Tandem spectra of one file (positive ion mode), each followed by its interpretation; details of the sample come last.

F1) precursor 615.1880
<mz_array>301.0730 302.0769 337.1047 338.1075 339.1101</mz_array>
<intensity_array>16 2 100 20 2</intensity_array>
Formula candidates: C34H31O11+ (score 0.14, explains 100%); C27H35O16+ (score 0.09, explains 100%). RT = 157 s

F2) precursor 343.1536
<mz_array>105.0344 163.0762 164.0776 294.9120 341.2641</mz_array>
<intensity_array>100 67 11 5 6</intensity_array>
Likely Di(propylene glycol) dibenzoate, CC(COCC(C)OC(=O)c1ccccc1)OC(=O)c1ccccc1 or a close isomer (C20H22O5, [M+H]+). Class: Benzene and substituted derivatives. RT = 138 s.
Fragment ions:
105.0344 C7H5O+
163.0762 C10H11O2+ loss of C10H12O3
Candidates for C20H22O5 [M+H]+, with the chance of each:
30% Di(propylene glycol) dibenzoate, CC(COCC(C)OC(=O)c1ccccc1)OC(=O)c1ccccc1
11% 2-(2-benzoyloxypropoxy)propyl benzoate, CC(COC(=O)c1ccccc1)OCC(C)OC(=O)c1ccccc1
10% 3-(3-benzoyloxypropoxy)propyl benzoate, O=C(OCCCOCCCOC(=O)c1ccccc1)c1ccccc1
9% 2-(1-benzoyloxypropan-2-yloxy)propyl benzoate, CC(COC(=O)c1ccccc1)OC(C)COC(=O)c1ccccc1
40% something else

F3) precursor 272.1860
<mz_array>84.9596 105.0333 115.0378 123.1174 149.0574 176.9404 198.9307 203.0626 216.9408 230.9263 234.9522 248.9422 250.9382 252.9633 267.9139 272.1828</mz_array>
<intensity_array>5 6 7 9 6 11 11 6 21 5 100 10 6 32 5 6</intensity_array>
Likely inorganic or metal-containing ion. RT = 147 s

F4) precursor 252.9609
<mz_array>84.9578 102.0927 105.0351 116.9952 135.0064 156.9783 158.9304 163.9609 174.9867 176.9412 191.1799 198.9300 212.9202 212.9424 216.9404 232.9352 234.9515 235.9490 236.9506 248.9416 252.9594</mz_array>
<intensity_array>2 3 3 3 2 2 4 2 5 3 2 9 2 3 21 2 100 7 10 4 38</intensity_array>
Likely inorganic or metal-containing ion. RT = 164 s

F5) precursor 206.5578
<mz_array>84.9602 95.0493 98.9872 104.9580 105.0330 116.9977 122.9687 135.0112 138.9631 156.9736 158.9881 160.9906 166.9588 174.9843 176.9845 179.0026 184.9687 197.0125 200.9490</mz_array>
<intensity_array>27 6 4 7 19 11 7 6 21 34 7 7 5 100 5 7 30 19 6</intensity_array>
Likely inorganic or metal-containing ion. RT = 135 s

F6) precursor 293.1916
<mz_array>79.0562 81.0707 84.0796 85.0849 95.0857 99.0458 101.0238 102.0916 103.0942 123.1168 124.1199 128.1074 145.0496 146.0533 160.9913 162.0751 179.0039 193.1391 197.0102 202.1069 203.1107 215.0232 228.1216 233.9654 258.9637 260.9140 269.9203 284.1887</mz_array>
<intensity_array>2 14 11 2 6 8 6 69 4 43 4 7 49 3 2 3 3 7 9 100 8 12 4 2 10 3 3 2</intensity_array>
Not annotated. RT = 158 s

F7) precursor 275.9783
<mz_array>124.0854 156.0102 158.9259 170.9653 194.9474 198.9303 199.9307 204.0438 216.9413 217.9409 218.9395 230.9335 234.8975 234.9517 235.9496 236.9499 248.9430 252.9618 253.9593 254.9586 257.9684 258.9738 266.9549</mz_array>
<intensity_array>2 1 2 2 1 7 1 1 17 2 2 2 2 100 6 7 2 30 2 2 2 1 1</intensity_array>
Likely inorganic or metal-containing ion. RT = 168 s

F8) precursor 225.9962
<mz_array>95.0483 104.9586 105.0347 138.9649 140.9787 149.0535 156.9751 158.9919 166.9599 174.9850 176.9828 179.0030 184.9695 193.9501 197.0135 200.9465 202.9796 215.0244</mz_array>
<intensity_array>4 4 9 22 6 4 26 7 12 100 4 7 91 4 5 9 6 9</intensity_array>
Likely inorganic or metal-containing ion. RT = 141 s

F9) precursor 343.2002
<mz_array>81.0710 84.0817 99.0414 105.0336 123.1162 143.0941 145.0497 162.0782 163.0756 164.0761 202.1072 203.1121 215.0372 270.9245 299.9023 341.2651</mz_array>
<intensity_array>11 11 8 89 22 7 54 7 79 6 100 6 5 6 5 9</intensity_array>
Tentative composition C18H28N2NaO3+. Another ion of the same compound would help confirm this. RT = 174 s.
Fragment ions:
81.0710 C6H9+
84.0817 C5H10N+
99.0414 C3H8NaO2+
105.0336 C7H5O+
163.0756 C10H11O2+ loss of C8H17N2NaO

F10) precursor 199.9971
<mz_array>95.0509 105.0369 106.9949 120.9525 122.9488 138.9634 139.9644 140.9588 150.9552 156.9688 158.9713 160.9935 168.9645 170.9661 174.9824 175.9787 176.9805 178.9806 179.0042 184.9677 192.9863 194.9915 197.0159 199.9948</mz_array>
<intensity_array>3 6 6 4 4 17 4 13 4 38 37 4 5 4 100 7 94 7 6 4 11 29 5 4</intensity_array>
Likely inorganic or metal-containing ion. RT = 141 s

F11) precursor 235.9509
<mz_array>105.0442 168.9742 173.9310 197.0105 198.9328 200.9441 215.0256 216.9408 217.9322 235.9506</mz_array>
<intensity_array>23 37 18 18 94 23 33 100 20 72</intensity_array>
Likely inorganic or metal-containing ion. A better scan would help confirm this. RT = 166 s

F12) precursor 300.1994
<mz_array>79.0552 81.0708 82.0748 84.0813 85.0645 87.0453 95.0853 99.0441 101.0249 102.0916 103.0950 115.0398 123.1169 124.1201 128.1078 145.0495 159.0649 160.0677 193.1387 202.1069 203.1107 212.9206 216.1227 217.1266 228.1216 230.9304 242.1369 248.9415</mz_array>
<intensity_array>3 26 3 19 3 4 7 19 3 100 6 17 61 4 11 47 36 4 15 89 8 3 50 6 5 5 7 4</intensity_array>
Probably not a sample metabolite as such: magnesium adduct ion, MgC12H31NO4Na+. RT = 178 s

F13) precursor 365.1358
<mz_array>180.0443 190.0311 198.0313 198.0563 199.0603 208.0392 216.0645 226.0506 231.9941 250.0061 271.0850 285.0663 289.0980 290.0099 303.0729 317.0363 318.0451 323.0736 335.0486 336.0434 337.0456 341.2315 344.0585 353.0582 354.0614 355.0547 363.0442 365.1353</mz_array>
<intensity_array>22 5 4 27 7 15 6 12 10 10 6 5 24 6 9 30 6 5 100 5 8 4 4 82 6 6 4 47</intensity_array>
Tentative composition C20H22NaO5+. Another ion of the same compound would help confirm this. Much of the strong signal is not assigned to this ion. RT = 156 s

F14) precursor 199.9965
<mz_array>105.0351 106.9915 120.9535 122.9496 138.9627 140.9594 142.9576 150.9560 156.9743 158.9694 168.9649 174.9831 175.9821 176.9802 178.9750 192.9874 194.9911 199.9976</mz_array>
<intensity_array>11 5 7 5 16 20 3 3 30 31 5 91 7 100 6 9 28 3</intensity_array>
Likely inorganic or metal-containing ion. RT = 172 s

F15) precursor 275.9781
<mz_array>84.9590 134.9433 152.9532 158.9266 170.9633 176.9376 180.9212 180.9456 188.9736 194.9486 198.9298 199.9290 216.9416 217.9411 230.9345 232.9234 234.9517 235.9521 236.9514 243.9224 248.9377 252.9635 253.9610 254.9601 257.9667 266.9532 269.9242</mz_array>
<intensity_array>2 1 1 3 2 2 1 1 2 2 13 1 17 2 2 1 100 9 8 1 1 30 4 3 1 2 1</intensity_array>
Likely inorganic or metal-containing ion. RT = 134 s

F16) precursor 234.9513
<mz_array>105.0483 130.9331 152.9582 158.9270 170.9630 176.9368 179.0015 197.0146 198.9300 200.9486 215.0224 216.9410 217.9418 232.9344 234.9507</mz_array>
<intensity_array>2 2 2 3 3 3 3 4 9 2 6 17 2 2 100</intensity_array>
Probably not a sample metabolite as such: iron adduct ion, FeC9H7O2S+. RT = 167 s

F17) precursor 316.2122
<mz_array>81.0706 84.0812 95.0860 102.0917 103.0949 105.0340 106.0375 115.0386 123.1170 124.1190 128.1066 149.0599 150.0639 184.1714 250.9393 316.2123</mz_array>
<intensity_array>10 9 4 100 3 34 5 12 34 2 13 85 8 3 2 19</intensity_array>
Ion C16H30NO5+, likely [M+H]+ of C16H29NO5; structure open. Class: Fatty Acyls. RT = 142 s.
Fragment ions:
81.0706 C6H9+
84.0812 C5H10N+
102.0917 C5H12NO+
105.0340 C7H5O+
115.0386 C5H7O3+
123.1170 C9H15+ loss of C7H15NO5
128.1066 C7H14NO+ loss of C9H16O4
149.0599 C9H9O2+ loss of C7H21NO3
316.2123 precursor
Candidates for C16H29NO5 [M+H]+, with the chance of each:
21% COC(=O)CCC(=O)OCCN1C(C)(C)CC(O)CC1(C)C
6% COC(=O)CCC(=O)OC1CC(C)(C)N(CCO)C(C)(C)C1 (in silico)
73% something else

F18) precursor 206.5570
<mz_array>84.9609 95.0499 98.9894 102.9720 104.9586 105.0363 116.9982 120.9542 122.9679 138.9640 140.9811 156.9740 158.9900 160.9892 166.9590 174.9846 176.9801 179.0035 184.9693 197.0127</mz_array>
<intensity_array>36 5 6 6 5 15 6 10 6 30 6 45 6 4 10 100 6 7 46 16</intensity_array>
Likely inorganic or metal-containing ion. RT = 168 s

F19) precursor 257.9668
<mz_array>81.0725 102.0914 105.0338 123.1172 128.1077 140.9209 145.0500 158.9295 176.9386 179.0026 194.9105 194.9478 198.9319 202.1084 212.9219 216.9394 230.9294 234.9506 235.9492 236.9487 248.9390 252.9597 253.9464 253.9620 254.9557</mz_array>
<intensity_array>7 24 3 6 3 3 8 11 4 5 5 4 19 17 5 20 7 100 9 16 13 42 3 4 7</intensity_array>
Likely inorganic or metal-containing ion. RT = 164 s

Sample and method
MS platform: impact
Run details: run type: blank; method: C18 RP-UHPLC, positive mode, Bruker Maxis Impact
Project: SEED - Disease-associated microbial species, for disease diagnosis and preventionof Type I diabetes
